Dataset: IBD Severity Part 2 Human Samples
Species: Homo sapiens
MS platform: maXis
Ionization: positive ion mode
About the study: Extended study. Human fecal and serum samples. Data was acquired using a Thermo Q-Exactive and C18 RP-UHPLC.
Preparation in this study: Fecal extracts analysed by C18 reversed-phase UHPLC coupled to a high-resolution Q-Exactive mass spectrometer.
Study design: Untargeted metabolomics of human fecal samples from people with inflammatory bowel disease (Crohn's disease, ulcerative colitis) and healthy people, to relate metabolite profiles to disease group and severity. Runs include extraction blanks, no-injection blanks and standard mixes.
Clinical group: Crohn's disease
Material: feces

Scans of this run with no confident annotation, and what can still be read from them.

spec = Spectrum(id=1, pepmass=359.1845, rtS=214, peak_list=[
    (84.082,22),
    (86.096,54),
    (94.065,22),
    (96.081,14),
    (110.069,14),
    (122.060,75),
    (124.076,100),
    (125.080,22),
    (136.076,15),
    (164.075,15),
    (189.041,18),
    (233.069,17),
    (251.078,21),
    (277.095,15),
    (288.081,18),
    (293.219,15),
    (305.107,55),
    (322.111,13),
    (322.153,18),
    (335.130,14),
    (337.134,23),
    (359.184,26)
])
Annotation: Small ions: 136.076 C8H10NO+, 124.076 C7H10NO+, 122.060 C7H8NO+, 96.081 C6H10N+, 94.065 C6H8N+, 86.096 C5H12N+. Commonly read as 86.096 (leucine or isoleucine immonium), though other structures fit.

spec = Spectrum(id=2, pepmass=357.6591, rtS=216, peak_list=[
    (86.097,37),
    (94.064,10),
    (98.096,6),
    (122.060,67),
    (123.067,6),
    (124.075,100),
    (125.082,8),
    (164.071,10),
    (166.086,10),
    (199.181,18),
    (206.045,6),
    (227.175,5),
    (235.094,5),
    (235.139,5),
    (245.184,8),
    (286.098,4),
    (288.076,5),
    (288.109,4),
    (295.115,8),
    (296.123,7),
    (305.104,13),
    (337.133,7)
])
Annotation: Small ions: 125.082 C5H9N4+, 122.060 C7H8NO+, 98.096 C6H12N+, 86.097 C5H12N+. Commonly read as 86.097 (leucine or isoleucine immonium), though other structures fit.

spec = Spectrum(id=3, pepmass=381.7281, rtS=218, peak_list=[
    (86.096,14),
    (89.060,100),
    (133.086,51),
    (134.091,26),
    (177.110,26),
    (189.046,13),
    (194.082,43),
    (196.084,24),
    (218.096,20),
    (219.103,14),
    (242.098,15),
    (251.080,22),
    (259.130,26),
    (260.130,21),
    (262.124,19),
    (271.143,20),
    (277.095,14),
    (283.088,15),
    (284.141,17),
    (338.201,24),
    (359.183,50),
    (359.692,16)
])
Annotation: Small ions: 133.086 C6H13O3+, 89.060 C4H9O2+, 86.096 C5H12N+. Commonly read as 133.086 (polyethylene glycol unit), 89.060 (polyethylene glycol unit), though other structures fit.

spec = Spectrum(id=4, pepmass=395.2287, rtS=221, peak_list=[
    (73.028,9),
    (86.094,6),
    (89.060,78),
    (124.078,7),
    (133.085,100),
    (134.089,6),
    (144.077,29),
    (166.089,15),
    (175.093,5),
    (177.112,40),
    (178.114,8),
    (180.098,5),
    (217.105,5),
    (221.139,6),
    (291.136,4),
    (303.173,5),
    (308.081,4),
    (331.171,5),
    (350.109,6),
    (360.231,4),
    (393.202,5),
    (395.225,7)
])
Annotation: Reads as magnesium adduct ion (MgC18H33N3O5+).

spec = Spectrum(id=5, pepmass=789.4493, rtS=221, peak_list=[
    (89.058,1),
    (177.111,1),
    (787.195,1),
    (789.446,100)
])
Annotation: The ion is C34H70NaO18+. Another ion of the same compound would help confirm this.

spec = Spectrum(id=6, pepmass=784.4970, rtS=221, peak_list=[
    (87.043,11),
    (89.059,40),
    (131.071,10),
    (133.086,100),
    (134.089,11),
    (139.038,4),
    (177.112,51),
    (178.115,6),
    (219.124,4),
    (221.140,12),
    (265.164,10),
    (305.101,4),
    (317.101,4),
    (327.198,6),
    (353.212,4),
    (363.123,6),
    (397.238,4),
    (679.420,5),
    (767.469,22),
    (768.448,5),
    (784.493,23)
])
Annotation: [M+NH4]+ of C34H70O18, probably HO-PEG17-OH, OCCOCCOCCOCCOCCOCCOCCOCCOCCOCCOCCOCCOCCOCCOCCOCCOCCO.
Possible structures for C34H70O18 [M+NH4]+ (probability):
  HO-PEG17-OH, OCCOCCOCCOCCOCCOCCOCCOCCOCCOCCOCCOCCOCCOCCOCCOCCOCCO (79%)
  none of these (21%)
Fragment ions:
  784.493: precursor
  397.238: C25H33O4+
  363.123: C22H19O5+
  353.212: C23H29O3+
  305.101: C16H17O6+
  265.164: C12H25O6+ (*CCOCCOCCOCCOCCOCCO)
  177.112: C8H17O4+ (*CCOCCOCCOCCO)
  139.038: C7H7O3+
  133.086: C6H13O3+ (*CCOCCOCCO)
  131.071: C6H11O3+
  89.059: C4H9O2+ (*CCOCCO)

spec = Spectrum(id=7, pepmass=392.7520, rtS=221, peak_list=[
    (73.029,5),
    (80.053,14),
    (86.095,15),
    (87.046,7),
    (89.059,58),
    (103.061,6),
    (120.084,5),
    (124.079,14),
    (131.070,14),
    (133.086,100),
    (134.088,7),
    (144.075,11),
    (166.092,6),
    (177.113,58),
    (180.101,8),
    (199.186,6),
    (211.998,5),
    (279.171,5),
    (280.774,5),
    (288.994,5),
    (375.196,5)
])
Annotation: Small ions: 133.086 C6H13O3+, 131.070 C6H11O3+, 89.059 C4H9O2+. Commonly read as 133.086 (polyethylene glycol unit), 89.059 (polyethylene glycol unit), though other structures fit.

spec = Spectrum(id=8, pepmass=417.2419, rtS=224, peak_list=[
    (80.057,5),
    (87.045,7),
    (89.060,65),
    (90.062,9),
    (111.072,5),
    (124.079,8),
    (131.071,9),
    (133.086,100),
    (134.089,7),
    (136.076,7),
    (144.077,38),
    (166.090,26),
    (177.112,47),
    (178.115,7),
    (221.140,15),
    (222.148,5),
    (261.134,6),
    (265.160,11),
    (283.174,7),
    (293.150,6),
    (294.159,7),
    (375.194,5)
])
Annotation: Reads as magnesium adduct ion (MgC13H37N4O9+).

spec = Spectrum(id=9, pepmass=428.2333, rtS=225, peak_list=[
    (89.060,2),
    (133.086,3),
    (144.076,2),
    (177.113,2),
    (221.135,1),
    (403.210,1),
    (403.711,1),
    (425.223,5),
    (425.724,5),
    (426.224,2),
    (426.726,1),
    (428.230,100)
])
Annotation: Small ions: 133.086 C6H13O3+, 89.060 C4H9O2+. Commonly read as 133.086 (polyethylene glycol unit), 89.060 (polyethylene glycol unit), though other structures fit.

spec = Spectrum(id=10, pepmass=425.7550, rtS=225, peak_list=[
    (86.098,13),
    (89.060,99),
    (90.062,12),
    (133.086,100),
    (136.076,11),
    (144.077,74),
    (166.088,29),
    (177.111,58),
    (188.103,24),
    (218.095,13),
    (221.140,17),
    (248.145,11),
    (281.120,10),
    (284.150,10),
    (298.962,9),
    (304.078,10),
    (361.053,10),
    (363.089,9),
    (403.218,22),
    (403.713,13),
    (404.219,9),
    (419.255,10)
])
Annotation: Small ions: 136.076 C8H10NO+, 133.086 C6H13O3+, 89.060 C4H9O2+. Commonly read as 133.086 (polyethylene glycol unit), 89.060 (polyethylene glycol unit), though other structures fit.

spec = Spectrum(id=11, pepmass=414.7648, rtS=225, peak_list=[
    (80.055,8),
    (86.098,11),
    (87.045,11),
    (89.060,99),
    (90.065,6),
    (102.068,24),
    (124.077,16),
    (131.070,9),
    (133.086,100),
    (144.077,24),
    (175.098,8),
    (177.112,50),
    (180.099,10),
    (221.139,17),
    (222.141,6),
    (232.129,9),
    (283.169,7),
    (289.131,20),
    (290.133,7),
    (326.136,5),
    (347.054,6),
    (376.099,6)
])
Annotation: Small ions: 133.086 C6H13O3+, 89.060 C4H9O2+, 87.045 C4H7O2+. Commonly read as 133.086 (polyethylene glycol unit), 89.060 (polyethylene glycol unit), though other structures fit.

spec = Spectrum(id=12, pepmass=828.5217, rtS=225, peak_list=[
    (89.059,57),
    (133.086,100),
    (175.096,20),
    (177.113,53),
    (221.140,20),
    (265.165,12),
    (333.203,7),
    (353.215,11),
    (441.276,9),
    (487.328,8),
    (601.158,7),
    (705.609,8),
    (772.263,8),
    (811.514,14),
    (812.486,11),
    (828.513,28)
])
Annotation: Best ion formula, uncertain: C36H78NO19+. Likely class: Organooxygen compounds.
Fragment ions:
  828.513: precursor
  812.486: C35H74NO19+ (loss of CH4)
  353.215: C16H33O8+
  265.165: C12H25O6+
  221.140: C13H19NO2+•
  177.113: C8H17O4+
  175.096: C8H15O4+
  133.086: C6H13O3+
  89.059: C4H9O2+

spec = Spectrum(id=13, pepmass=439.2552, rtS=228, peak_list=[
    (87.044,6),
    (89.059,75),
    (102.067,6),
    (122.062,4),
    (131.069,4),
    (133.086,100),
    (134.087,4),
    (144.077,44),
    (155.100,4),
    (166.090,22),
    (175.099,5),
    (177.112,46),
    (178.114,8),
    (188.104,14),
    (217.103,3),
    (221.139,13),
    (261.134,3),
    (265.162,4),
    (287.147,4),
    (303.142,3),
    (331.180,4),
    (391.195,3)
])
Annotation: Small ions: 133.086 C6H13O3+, 89.059 C4H9O2+, 87.044 C4H7O2+. Commonly read as 133.086 (polyethylene glycol unit), 89.059 (polyethylene glycol unit), though other structures fit.

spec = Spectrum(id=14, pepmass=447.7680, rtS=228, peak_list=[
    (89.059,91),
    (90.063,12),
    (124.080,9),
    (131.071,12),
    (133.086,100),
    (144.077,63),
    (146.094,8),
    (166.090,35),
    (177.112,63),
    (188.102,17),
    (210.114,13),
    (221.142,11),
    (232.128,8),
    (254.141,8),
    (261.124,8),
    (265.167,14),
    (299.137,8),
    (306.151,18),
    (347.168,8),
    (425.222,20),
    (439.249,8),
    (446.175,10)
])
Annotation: Small ions: 133.086 C6H13O3+, 89.059 C4H9O2+. Commonly read as 133.086 (polyethylene glycol unit), 89.059 (polyethylene glycol unit), though other structures fit.

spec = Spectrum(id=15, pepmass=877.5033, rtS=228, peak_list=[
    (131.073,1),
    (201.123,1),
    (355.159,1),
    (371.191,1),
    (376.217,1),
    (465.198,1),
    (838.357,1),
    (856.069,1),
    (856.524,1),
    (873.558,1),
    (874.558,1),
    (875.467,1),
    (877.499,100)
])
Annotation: Best ion formula, uncertain: C38H78NaO20+. A better scan would help confirm this.

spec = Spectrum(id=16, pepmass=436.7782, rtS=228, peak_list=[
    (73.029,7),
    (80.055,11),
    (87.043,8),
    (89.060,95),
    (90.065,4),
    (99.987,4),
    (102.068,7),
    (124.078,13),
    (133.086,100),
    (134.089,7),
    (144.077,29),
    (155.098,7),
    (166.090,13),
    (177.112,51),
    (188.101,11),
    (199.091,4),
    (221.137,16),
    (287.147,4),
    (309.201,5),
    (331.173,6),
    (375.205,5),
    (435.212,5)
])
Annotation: Small ions: 144.077 C5H10N3O2+, 133.086 C6H13O3+, 89.060 C4H9O2+, 87.043 C4H7O2+. Commonly read as 133.086 (polyethylene glycol unit), 89.060 (polyethylene glycol unit), though other structures fit.

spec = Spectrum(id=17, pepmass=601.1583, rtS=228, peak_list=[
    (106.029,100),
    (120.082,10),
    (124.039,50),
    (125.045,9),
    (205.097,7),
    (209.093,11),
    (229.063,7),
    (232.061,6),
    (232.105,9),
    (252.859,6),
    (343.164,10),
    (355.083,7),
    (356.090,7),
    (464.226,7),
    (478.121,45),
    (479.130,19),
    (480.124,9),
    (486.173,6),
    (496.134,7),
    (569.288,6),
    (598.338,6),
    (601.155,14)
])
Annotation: Likely Nicofuranose, O=C(OCC1OC(O)(COC(=O)c2cccnc2)C(OC(=O)c2cccnc2)C1OC(=O)c1cccnc1)c1cccnc1 or a close isomer (C30H24N4O10, [M+H]+).
Possible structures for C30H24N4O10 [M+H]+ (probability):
  Nicofuranose, O=C(OCC1OC(O)(COC(=O)c2cccnc2)C(OC(=O)c2cccnc2)C1OC(=O)c1cccnc1)c1cccnc1 (36%)
  O=C(OC1C(O)C(O)C(OC(=O)c2cccnc2)C(OC(=O)c2cccnc2)C1OC(=O)c1cccnc1)c1cccnc1 (8%)
  O=C(OCC1OC(OC(=O)c2cccnc2)C(OC(=O)c2cccnc2)C(OC(=O)c2cccnc2)C1O)c1cccnc1 (in silico) (3%)
  O=C(OCC1OC(OC(=O)c2cccnc2)C(O)C(OC(=O)c2cccnc2)C1OC(=O)c1cccnc1)c1cccnc1 (in silico) (3%)
  none of these (50%)
Fragment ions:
  601.155: precursor
  496.134: C24H22N3O9+
  479.130: C24H21N3O8+•
  355.083: C20H11N4O3+
  232.061: C12H10NO4+
  209.093: C10H13N2O3+
  205.097: C11H13N2O2+
  124.039: C6H6NO2+
  106.029: C6H4NO+

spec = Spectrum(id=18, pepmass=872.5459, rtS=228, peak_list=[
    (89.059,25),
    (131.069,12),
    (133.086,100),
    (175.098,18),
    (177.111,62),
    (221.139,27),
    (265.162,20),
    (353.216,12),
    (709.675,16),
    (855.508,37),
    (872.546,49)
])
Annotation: Best ion formula, uncertain: C38H82NO20+. Another ion of the same compound would help confirm this.

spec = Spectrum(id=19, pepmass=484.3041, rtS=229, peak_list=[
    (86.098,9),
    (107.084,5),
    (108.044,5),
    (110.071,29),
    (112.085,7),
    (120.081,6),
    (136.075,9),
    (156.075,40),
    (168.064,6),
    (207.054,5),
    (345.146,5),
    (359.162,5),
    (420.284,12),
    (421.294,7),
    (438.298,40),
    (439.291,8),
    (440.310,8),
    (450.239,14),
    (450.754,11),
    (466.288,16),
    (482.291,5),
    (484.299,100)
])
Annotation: Precursor loses CO2 to 440.310, CH2O2 + H2O to 420.284. Small ions: 120.081 C8H10N+, 110.071 C5H8N3+. Commonly read as 120.081 (phenylalanine immonium), 110.071 (histidine immonium), though other structures fit.

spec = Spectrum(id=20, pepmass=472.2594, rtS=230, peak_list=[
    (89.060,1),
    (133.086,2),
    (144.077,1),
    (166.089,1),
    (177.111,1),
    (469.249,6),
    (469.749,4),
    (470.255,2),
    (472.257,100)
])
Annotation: Small ions: 133.086 C6H13O3+, 89.060 C4H9O2+. Commonly read as 133.086 (polyethylene glycol unit), 89.060 (polyethylene glycol unit), though other structures fit.

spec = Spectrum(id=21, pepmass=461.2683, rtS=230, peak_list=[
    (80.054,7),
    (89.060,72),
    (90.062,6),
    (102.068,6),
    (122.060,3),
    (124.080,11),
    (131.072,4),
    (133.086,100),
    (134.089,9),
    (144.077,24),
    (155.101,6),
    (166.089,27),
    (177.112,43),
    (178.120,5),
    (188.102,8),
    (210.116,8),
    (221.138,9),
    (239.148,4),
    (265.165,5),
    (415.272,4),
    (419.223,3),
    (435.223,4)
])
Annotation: Small ions: 144.077 C5H10N3O2+, 133.086 C6H13O3+, 89.060 C4H9O2+. Commonly read as 133.086 (polyethylene glycol unit), 89.060 (polyethylene glycol unit), though other structures fit.

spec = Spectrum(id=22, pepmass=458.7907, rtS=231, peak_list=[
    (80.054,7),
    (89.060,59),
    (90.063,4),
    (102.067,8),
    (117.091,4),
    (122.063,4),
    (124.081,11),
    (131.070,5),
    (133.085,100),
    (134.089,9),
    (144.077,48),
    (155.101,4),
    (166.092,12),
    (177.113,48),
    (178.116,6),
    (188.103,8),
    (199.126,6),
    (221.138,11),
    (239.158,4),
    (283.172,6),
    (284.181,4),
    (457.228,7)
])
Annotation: Small ions: 144.077 C5H10N3O2+, 89.060 C4H9O2+. Commonly read as 89.060 (polyethylene glycol unit), though other structures fit.
